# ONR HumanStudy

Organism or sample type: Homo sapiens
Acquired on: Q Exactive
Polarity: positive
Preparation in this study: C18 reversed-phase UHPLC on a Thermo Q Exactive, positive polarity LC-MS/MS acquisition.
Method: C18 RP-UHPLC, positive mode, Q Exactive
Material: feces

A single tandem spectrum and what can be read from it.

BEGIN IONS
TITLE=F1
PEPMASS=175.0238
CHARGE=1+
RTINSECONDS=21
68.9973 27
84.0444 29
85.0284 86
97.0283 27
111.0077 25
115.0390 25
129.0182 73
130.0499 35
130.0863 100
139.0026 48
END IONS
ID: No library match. No confident formula. Losses from the precursor: 2 H2O to 139.0026, CH2O2 to 129.0182, CH2O2 + H2O to 111.0077. Low-mass fragments fit 115.0390 C5H7O3+, 111.0077 C5H3O3+, 85.0284 C4H5O2+.
